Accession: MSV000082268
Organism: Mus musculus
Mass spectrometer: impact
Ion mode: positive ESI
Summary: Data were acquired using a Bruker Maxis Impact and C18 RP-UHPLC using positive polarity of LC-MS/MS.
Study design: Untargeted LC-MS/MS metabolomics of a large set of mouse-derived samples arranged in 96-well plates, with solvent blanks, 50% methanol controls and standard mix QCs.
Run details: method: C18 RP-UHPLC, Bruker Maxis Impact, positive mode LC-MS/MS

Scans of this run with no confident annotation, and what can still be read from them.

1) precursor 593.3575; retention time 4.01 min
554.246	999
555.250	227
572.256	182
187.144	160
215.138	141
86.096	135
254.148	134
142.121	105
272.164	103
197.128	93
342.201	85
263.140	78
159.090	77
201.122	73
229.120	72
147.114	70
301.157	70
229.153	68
Low-mass fragments fit 86.096 C5H12N+. No confident formula. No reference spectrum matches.

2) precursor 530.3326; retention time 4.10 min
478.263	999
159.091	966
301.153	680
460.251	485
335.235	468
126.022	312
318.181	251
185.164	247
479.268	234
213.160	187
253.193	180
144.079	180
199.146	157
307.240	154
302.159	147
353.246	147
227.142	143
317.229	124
Low-mass fragments fit 159.091 C10H11N2+. No confident formula. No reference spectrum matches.

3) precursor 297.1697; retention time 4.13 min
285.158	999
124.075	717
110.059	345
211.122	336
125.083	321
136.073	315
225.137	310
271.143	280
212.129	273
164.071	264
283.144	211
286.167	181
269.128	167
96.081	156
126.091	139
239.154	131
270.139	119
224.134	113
Low-mass fragments fit 126.091 C7H12NO+, 110.059 C6H8NO+, 96.081 C6H10N+. No confident formula. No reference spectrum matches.

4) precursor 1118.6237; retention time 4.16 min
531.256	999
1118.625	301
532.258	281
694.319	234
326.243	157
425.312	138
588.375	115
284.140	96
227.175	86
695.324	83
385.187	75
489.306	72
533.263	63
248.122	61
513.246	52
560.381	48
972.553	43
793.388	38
Ion formula probably C56H84N11O13+. Some main peaks are unassigned, so the spectrum may be mixed.

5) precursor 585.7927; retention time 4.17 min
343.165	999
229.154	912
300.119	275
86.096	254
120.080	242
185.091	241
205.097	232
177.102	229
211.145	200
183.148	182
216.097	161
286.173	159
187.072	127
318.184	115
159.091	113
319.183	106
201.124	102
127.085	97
Low-mass fragments fit 159.091 C10H11N2+, 120.080 C8H10N+, 86.096 C5H12N+. No confident formula. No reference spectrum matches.

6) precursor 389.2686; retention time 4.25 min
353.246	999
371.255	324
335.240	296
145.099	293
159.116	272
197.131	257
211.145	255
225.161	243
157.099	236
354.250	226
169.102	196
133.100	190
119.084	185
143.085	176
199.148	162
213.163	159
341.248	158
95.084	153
Composition C24H37O4+; not identified further. Class: Steroids and steroid derivatives. This scan alone may not settle the call. Confidence 0.97.
Peak formulas, by exact mass: 119.084 = C9H11+ | 133.100 = C10H13+ | 143.085 = C11H11+ | 159.116 = C12H15+ | 197.131 = C15H17+ (C9H20O4 lost) | 199.148 = C15H19+ (C9H18O4 lost) | 213.163 = C16H21+ (C8H16O4 lost) | 353.246 = C24H33O2+ (2 H2O lost) | 371.255 = C24H35O3+ (H2O lost)
Structure candidates, most likely first: 3beta,7alpha,12alpha-Trihydroxychol-5-en-24-oic Acid, CC(CCC(=O)O)C1CCC2C3C(O)C=C4CC(O)CCC4(C)C3CC(O)C12C as [M+H-H2O]+, p=0.07 | CC(CCC(=O)O)C1CCC2C3C(O)C(O)C4CC(O)CCC4(C)C3CC(O)C12C as [M+H-2H2O]+, p=0.03 | not listed, p=0.90

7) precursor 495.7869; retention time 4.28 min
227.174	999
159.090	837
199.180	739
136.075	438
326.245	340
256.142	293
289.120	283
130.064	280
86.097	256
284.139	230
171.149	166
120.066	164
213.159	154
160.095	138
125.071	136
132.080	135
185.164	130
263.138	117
Low-mass fragments fit 159.090 C10H11N2+, 136.075 C8H10NO+, 132.080 C9H10N+, 130.064 C9H8N+, 86.097 C5H12N+. No confident formula. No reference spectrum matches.

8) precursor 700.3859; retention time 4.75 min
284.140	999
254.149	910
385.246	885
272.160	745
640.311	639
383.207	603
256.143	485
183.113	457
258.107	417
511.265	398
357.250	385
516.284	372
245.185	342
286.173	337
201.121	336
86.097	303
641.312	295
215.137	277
No confident formula. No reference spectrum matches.
